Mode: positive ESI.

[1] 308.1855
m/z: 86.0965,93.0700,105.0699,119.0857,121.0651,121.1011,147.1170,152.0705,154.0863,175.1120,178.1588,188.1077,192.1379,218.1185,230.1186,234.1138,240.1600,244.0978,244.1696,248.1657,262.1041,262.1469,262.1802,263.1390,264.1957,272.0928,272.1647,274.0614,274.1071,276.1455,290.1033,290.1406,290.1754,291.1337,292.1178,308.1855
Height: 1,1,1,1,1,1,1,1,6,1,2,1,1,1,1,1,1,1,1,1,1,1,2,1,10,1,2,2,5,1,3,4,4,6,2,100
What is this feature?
Ion formula C17H26NO4+; adduct and structure open. A better scan would help confirm this. It comes off at 3.4 min.
Annotated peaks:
  86.0965 C5H12N+
  93.0700 C7H9+
  105.0699 C8H9+
  119.0857 C9H11+ (C8H15NO4 lost)
  121.0651 C8H9O+ (C9H17NO3 lost)
  121.1011 C9H13+ (C8H13NO4 lost)
  147.1170 C11H15+ (C6H11NO4 lost)
  152.0705 C8H10NO2+ (C9H16O2 lost)
  154.0863 C8H12NO2+ (C9H14O2 lost)
  175.1120 C12H15O+ (C5H11NO3 lost)
  178.1588 C12H20N+ (C5H6O4 lost)
  188.1077 C12H14NO+ (C5H12O3 lost)
  192.1379 C12H18NO+ (C5H8O3 lost)
  218.1185 C13H16NO2+ (C4H10O2 lost)
  230.1186 C14H16NO2+ (C3H10O2 lost)
  240.1600 C13H22NO3+ (C4H4O lost)
  244.1696 C16H22NO+ (CH2O2 + H2O lost)
  262.1802 C16H24NO2+ (CH2O2 lost)
  264.1957 C16H26NO2+ (CO2 lost)
  272.1647 C17H22NO2+ (2 H2O lost)
  290.1754 C17H24NO3+ (H2O lost)
  308.1855 C17H26NO4+ (precursor)

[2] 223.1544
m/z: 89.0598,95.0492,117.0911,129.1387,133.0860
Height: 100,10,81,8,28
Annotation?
Tentatively 3,6,9,12-Tetraoxatetradecan-1-ol, CCOCCOCCOCCOCCO (C10H22O5, [M+H]+). Likely class: Organooxygen compounds. It comes off at 3.5 min.
Chance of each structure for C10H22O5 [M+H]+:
  3,6,9,12-Tetraoxatetradecan-1-ol, CCOCCOCCOCCOCCO, p=56%
  other, p=44%
Annotated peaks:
  89.0598 C4H9O2+ (C6H14O3 lost)
  95.0492 C6H7O+ (C4H16O4 lost)
  117.0911 C6H13O2+ (C4H10O3 lost)
  133.0860 C6H13O3+ (C4H10O2 lost)

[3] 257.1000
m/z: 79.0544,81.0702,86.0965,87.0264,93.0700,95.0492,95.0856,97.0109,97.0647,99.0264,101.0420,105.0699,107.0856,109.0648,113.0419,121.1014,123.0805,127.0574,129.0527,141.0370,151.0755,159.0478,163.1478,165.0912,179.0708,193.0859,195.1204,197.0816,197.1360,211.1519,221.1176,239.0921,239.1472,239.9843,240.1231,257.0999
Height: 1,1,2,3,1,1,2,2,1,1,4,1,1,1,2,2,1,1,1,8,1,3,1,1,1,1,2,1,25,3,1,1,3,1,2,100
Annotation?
Ion formula C10H18NaO6+; adduct and structure open. Another ion of the same compound would help confirm this. It comes off at 3.5 min.

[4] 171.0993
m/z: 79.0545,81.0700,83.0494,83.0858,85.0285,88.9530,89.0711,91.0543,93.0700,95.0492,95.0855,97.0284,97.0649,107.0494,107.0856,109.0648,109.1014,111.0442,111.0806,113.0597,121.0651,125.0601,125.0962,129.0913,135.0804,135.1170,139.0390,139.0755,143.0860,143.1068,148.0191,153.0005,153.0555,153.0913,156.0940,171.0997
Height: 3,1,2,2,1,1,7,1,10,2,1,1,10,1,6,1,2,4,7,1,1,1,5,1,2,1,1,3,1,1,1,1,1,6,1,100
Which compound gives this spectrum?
Ion formula C7H16NaO3+; adduct and structure open. Another ion of the same compound would help confirm this. It comes off at 3.5 min.

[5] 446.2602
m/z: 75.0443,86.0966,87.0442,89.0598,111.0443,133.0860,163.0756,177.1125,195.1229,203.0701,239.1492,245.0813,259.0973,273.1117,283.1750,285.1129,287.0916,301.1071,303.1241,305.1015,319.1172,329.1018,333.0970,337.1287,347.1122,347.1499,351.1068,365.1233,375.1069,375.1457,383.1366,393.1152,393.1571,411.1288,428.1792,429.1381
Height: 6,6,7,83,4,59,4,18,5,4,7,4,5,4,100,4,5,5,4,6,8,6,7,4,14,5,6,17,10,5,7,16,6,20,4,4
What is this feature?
Low-mass fragments fit 133.0860 C6H13O3+, 89.0598 C4H9O2+, 87.0442 C4H7O2+, 86.0966 C5H12N+, 75.0443 C3H7O2+. Formula candidates: C18H40NO11+ 0.22. It comes off at 3.3 min.

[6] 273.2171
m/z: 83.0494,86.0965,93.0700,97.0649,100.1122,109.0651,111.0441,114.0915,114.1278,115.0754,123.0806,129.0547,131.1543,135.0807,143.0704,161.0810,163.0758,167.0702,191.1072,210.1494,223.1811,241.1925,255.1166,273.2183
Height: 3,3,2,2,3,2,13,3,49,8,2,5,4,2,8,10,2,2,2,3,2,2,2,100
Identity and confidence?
Ion C14H29N2O3+, likely [M+H]+ of C14H28N2O3; structure open. It comes off at 3.4 min.
Annotated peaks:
  83.0494 C5H7O+ (C9H22N2O2 lost)
  86.0965 C5H12N+ (C9H17NO3 lost)
  97.0649 C6H9O+ (C8H20N2O2 lost)
  100.1122 C6H14N+ (C8H15NO3 lost)
  109.0651 C7H9O+ (C7H20N2O2 lost)
  111.0441 C6H7O2+ (C8H22N2O lost)
  114.0915 C6H12NO+ (C8H17NO2 lost)
  114.1278 C7H16N+ (C7H13NO3 lost)
  115.0754 C6H11O2+ (C8H18N2O lost)
  129.0547 C6H9O3+ (C8H20N2 lost)
  131.1543 C7H19N2+ (C7H10O3 lost)
  143.0704 C7H11O3+ (C7H18N2 lost)
  210.1494 C12H20NO2+ (C2H9NO lost)
  223.1811 C13H23N2O+ (CH6O2 lost)
  273.2183 C14H29N2O3+ (precursor)

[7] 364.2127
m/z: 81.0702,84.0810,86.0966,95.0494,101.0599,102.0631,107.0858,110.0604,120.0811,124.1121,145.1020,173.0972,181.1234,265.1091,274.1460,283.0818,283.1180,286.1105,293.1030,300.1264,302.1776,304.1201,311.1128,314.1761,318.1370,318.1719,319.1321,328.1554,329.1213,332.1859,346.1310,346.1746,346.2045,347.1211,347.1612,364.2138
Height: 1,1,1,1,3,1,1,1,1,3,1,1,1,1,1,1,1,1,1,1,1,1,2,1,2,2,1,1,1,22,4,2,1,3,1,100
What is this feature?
Ion formula probably C20H30NO5+. It comes off at 3.5 min.
Annotated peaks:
  86.0966 C5H12N+
  101.0599 C5H9O2+
  107.0858 C8H11+
  124.1121 C8H14N+
  314.1761 C19H24NO3+ (CH6O2 lost)
  332.1859 C19H26NO4+ (CH4O lost)
  364.2138 C20H30NO5+ (precursor)

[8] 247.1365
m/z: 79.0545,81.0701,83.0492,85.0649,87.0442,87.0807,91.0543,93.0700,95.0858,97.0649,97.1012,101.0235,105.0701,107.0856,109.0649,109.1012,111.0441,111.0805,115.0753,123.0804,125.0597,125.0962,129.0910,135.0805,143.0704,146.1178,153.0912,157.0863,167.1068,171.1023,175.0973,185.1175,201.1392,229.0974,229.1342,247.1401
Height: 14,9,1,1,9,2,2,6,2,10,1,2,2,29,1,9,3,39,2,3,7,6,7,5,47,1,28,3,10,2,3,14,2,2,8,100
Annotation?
Formula candidates: C12H23O3S+ 0.82. Top candidate: [M+H]+ of C12H22O3S. Assuming C12H23O3S+: assigned ions: 185.1175 C10H17O3+, 171.1023 C9H15O3+, 167.1068 C10H15O2+, 157.0863 C8H13O3+, 153.0912 C9H13O2+, 143.0704 C7H11O3+, 135.0805 C9H11O+, 129.0910 C7H13O2+, 125.0962 C8H13O+, 125.0597 C7H9O2+, 123.0804 C8H11O+, 111.0805 C7H11O+, 111.0441 C6H7O2+, 109.1012 C8H13+, 107.0856 C8H11+, 97.0649 C6H9O+, 95.0858 C7H11+, 93.0700 C7H9+, 91.0543 C7H7+, 87.0807 C5H11O+, 87.0442 C4H7O2+, 81.0701 C6H9+, 79.0545 C6H7+. It comes off at 3.5 min.

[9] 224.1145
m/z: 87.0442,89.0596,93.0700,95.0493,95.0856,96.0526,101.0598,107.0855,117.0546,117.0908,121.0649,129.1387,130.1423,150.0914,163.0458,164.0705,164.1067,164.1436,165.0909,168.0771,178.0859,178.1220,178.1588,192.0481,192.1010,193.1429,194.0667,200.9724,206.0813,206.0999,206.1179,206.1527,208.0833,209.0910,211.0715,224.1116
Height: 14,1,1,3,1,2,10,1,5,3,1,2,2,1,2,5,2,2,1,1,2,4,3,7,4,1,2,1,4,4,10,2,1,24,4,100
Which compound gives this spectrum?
Formula candidates: C9H14N5O2+ 0.72. Assuming C9H14N5O2+: assigned ions: 208.0833 C8H10N5O2+, 194.0667 C7H8N5O2+, 168.0771 C7H10N3O2+, 101.0598 C5H9O2+, 95.0493 C6H7O+, 87.0442 C4H7O2+. It comes off at 3.4 min.

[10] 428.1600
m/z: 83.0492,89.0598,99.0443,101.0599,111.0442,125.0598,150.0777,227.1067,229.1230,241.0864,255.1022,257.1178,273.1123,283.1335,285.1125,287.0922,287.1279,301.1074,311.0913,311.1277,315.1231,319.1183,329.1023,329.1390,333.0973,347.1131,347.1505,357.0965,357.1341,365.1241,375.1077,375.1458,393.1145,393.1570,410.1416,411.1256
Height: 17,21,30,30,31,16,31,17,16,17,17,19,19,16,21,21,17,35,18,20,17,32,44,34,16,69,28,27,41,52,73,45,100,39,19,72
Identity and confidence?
Likely metal adduct ion. A better scan would help confirm this. It comes off at 3.4 min.

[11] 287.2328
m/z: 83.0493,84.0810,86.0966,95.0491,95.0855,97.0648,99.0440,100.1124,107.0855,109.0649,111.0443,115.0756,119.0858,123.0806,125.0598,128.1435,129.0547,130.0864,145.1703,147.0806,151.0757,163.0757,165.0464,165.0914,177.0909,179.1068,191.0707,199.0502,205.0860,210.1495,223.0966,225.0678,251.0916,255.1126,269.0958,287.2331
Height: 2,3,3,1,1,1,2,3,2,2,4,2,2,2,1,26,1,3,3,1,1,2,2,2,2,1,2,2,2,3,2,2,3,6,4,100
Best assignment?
Ion formula probably C15H31N2O3+. It comes off at 3.5 min.
Annotated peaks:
  83.0493 C5H7O+
  84.0810 C5H10N+
  86.0966 C5H12N+
  95.0491 C6H7O+ (C9H24N2O2 lost)
  95.0855 C7H11+ (C8H20N2O3 lost)
  97.0648 C6H9O+ (C9H22N2O2 lost)
  99.0440 C5H7O2+ (C10H24N2O lost)
  100.1124 C6H14N+ (C9H17NO3 lost)
  107.0855 C8H11+ (C7H20N2O3 lost)
  109.0649 C7H9O+ (C8H22N2O2 lost)
  111.0443 C6H7O2+ (C9H24N2O lost)
  115.0756 C6H11O2+ (C9H20N2O lost)
  119.0858 C9H11+ (C6H20N2O3 lost)
  123.0806 C8H11O+ (C7H20N2O2 lost)
  125.0598 C7H9O2+ (C8H22N2O lost)
  128.1435 C8H18N+ (C7H13NO3 lost)
  129.0547 C6H9O3+ (C9H22N2 lost)
  130.0864 C6H12NO2+ (C9H19NO lost)
  145.1703 C8H21N2+ (C7H10O3 lost)
  147.0806 C10H11O+ (C5H20N2O2 lost)
  151.0757 C9H11O2+ (C6H20N2O lost)
  210.1495 C12H20NO2+ (C3H11NO lost)
  287.2331 C15H31N2O3+ (precursor)

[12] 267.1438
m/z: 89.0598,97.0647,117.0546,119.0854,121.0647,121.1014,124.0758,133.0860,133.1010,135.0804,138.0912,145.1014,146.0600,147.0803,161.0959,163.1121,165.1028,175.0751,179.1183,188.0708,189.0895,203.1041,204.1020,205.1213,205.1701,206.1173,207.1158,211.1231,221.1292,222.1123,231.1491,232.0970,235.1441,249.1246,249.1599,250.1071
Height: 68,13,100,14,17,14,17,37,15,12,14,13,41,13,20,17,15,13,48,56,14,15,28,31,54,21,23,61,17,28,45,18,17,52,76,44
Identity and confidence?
Ion C11H23O7+, likely [M+H]+ of C11H22O7; structure open. It comes off at 3.4 min.

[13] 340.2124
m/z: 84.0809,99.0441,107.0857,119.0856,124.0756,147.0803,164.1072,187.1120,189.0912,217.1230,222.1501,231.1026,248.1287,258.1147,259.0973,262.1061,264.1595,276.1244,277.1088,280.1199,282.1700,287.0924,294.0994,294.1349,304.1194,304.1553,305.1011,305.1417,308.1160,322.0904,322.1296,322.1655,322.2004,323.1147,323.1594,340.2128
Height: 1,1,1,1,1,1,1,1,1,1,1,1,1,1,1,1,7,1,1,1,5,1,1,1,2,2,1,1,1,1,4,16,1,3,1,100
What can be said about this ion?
Ion formula probably C18H30NO5+. A better scan would help confirm this. It comes off at 3.4 min.

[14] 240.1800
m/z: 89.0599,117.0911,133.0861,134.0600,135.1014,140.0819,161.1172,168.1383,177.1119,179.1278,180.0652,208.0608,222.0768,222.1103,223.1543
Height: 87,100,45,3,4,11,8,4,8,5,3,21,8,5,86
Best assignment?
Tentatively 3,6,9,12-Tetraoxatetradecan-1-ol, CCOCCOCCOCCOCCO (C10H22O5, [M+NH4]+). Likely class: Organooxygen compounds. It comes off at 3.5 min.
Chance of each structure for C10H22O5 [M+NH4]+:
  3,6,9,12-Tetraoxatetradecan-1-ol, CCOCCOCCOCCOCCO, p=68%
  other, p=32%
Annotated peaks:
  89.0599 C4H9O2+ (C6H17NO3 lost)
  117.0911 C6H13O2+ (C4H13NO3 lost)
  135.1014 C6H15O3+ (C4H11NO2 lost)
  161.1172 C8H17O3+ (C2H9NO2 lost)
  168.1383 C10H18NO+ (H8O4 lost)
  177.1119 C8H17O4+ (C2H9NO lost)
  179.1278 C8H19O4+ (C2H7NO lost)
  223.1543 C10H23O5+ (NH3 lost)

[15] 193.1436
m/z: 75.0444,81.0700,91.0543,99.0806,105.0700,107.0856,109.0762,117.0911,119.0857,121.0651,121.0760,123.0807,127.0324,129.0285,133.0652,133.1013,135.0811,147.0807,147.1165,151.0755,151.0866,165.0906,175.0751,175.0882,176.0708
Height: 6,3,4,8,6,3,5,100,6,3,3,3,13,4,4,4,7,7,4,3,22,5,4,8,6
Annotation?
Ion C9H21O4+, likely [M+H]+ of C9H20O4; structure open. It comes off at 3.5 min.
Annotated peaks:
  75.0444 C3H7O2+ (C6H14O2 lost)
  91.0543 C7H7+ (C2H14O4 lost)
  99.0806 C6H11O+ (C3H10O3 lost)
  105.0700 C8H9+ (CH12O4 lost)
  117.0911 C6H13O2+ (C3H8O2 lost)

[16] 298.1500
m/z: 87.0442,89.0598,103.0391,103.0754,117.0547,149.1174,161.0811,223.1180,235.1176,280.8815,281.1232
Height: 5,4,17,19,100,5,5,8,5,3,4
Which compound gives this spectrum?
Tentatively COC(=O)COCCOCCOCCOCC(=O)O (C11H20O8, [M+NH4]+). Likely class: Carboxylic acids and derivatives. It comes off at 3.4 min.
Chance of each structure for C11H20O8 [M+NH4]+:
  COC(=O)COCCOCCOCCOCC(=O)O, p=57%
  other, p=43%
Annotated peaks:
  87.0442 C4H7O2+
  89.0598 C4H9O2+
  103.0391 C4H7O3+ (C7H17NO5 lost)
  103.0754 C5H11O2+ (C6H13NO6 lost)
  117.0547 C5H9O3+ (C6H15NO5 lost)
  149.1174 C7H17O3+ (C4H7NO5 lost)
  161.0811 C7H13O4+ (C4H11NO4 lost)
  223.1180 C9H19O6+ (C2H5NO2 lost)
  235.1176 C10H19O6+ (CH5NO2 lost)

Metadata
Source given for the study: environmental samples
MS platform: Q Exactive
Setting: coral reef, Moorea
Extract: solid-phase extraction (PPL)
Material: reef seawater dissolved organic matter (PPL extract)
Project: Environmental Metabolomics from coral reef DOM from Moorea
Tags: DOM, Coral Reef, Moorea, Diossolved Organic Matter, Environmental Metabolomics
